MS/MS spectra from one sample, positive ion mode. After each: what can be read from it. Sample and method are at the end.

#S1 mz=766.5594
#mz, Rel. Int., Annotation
95.0852, 0.04, C7H11+
97.1008, 0.03, 
109.1008, 0.03, 
121.1007, 0.03, 
123.1162, 0.03, 
135.1161, 0.02, 
184.0722, 0.10, C5H15NO4P+
198.9732, 0.41, 
199.9763, 0.02, 
216.9839, 0.03, 
219.2100, 0.02, 
237.2199, 0.06, C16H29O+
239.2355, 0.04, C16H31O+
311.2564, 0.09, C19H35O3+
313.2718, 0.07, C19H37O3+
549.4846, 1.00, C35H65O4+
Annotation: Tentative composition C40H81NO10P+. Retention time: 37.4 min.

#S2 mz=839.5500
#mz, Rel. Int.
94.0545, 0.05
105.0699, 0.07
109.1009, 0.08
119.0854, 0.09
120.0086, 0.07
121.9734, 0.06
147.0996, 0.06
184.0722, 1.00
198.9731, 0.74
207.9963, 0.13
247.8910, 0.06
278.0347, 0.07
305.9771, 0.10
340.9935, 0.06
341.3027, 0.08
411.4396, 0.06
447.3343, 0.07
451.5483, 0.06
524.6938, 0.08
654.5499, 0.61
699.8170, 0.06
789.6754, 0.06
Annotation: Fragments with one fitting formula: 119.0854 C9H11+, 109.1009 C8H13+, 105.0699 C8H9+. No confident formula. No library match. Retention time: 37.7 min.

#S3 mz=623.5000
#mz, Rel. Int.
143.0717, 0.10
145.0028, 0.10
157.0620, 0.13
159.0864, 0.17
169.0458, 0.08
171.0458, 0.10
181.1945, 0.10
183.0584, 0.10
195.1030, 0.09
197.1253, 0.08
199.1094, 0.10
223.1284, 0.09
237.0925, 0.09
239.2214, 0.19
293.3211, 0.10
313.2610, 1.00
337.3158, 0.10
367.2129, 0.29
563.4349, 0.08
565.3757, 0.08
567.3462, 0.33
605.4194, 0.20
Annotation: Ion formula C41H67O4+; adduct and structure open. This scan alone may not settle the call. Some main peaks are unassigned, so the spectrum may be mixed. Retention time: 38.2 min.

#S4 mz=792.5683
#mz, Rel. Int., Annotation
93.0697, 0.04, 
95.0853, 0.21, C7H11+
97.1009, 0.05, C7H13+
109.1009, 0.15, C8H13+
121.1009, 0.06, C9H13+
123.1164, 0.10, C9H15+
133.1005, 0.03, 
135.1164, 0.04, C10H15+
137.1320, 0.05, C10H17+
176.9917, 0.07, 
184.0725, 0.15, C5H15NO4P+
198.9734, 1.00, 
199.9766, 0.05, 
216.9840, 0.08, 
239.2357, 0.05, C16H31O+
263.2360, 0.06, C18H31O+
313.2727, 0.14, C19H37O3+
325.2101, 0.04, 
337.2722, 0.10, C21H37O3+
461.2013, 0.03, 
513.2562, 0.05, 
575.5010, 0.54, C37H67O4+
Annotation: Tentative composition C42H83NO10P+. Retention time: 38.2 min.

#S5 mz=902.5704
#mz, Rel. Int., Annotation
286.9284, 1.00, C4H2NO12P+•
287.8345, 0.04, 
455.3460, 0.16, C23H52O6P+
456.3995, 0.11, 
469.4334, 0.23, 
470.4137, 0.20, 
603.7273, 0.06, 
639.6678, 0.11, 
646.8954, 0.04, 
647.5205, 0.04, 
661.5719, 0.05, C42H77O5+
717.6357, 0.09, C46H85O5+ (CNO8P lost)
800.7825, 0.06, 
815.6018, 0.14, 
816.7988, 0.05, 
821.7799, 0.05, 
842.5817, 0.19, 
844.7290, 0.05, 
866.6112, 0.08, 
883.8076, 0.04, 
884.7057, 0.27, 
885.7114, 0.07, 
Annotation: Tentative composition C47H85NO13P+. Retention time: 37.2 min.

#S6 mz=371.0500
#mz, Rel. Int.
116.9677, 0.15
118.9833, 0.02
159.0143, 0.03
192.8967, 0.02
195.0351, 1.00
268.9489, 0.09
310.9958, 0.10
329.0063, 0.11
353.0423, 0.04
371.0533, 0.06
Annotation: Candidate ion formulas, none certain: C15H16FN2O4S2+, score 0.36. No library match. Retention time: 37.2 min.

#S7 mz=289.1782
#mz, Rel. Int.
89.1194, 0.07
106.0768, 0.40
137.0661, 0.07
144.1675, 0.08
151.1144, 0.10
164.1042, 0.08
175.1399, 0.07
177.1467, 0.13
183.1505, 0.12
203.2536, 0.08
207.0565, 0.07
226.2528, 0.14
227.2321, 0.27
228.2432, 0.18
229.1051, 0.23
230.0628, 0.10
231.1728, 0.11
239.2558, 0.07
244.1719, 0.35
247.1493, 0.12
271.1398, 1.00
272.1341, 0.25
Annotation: Tentative composition C18H25O3+. Some main peaks are unassigned, so the spectrum may be mixed. Retention time: 37.9 min.

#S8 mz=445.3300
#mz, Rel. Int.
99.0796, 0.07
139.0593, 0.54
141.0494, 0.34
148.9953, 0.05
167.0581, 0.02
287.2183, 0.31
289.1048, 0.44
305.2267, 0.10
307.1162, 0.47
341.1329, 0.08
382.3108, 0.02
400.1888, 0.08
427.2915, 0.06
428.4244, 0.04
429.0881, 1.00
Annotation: Reads as siloxane background ion. This scan alone may not settle the call. Retention time: 37.3 min.

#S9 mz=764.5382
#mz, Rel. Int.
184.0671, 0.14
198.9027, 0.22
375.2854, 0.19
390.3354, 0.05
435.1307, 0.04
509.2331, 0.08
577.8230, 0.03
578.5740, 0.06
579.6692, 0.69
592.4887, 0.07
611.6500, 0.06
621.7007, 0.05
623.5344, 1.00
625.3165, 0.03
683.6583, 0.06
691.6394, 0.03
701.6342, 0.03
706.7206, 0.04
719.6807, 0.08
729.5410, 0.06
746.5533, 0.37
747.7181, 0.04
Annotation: Tentative composition C40H79NO10P+. Some main peaks are unassigned, so the spectrum may be mixed. Retention time: 38.2 min.

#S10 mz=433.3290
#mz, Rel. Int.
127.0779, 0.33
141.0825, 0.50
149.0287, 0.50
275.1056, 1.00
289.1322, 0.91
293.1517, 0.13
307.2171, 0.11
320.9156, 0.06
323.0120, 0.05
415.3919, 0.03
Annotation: Tentative composition C27H45O4+. This ion alone may not settle the call. Some main peaks are unassigned, so the spectrum may be mixed. Retention time: 37.8 min.

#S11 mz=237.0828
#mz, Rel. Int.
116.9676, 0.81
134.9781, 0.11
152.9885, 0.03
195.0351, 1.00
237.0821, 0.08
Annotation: Likely calcium adduct ion: CaC8H21O3S+. Retention time: 37.3 min.

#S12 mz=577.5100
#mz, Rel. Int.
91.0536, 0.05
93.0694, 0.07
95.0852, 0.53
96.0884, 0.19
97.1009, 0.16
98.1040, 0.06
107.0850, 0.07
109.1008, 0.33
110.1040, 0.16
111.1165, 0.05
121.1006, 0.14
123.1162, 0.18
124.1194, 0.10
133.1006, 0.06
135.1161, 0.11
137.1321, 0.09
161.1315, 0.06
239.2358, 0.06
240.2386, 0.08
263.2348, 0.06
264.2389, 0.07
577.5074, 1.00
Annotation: Fragments with one fitting formula: 161.1315 C12H17+, 137.1321 C10H17+, 135.1161 C10H15+, 133.1006 C10H13+, 123.1162 C9H15+, 121.1006 C9H13+, 111.1165 C8H15+, 109.1008 C8H13+, 107.0850 C8H11+, 97.1009 C7H13+, 95.0852 C7H11+, 93.0694 C7H9+, 91.0536 C7H7+. No confident formula. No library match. Retention time: 38.3 min.

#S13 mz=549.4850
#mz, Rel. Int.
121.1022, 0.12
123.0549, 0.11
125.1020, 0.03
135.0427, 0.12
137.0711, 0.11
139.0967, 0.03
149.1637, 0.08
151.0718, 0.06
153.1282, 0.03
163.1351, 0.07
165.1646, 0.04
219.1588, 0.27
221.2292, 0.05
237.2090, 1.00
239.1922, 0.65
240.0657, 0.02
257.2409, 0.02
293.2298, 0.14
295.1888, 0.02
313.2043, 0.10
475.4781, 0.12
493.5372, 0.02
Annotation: Ion formula C35H65O4+; adduct and structure open. This scan alone may not settle the call. Some main peaks are unassigned, so the spectrum may be mixed. Retention time: 37.5 min.

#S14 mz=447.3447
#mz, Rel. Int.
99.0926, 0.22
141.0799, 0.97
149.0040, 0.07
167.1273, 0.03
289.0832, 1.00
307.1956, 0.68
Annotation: Tentative composition C28H47O4+. Some main peaks are unassigned, so the spectrum may be mixed. Retention time: 38.1 min.

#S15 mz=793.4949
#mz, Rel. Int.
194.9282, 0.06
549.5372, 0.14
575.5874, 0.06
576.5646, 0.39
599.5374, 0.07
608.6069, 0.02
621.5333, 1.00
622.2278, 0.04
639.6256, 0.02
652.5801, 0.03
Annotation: Ion formula C42H75NaO10P+; adduct and structure open. This scan alone may not settle the call. Retention time: 38.1 min.

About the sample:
Source: Mus musculus
Instrument: LTQ Orbitrap Velos
This injection: time: 1 days; method: lipidomics LC-MS/MS positive mode, LTQ Orbitrap Velos; material: lung
Study: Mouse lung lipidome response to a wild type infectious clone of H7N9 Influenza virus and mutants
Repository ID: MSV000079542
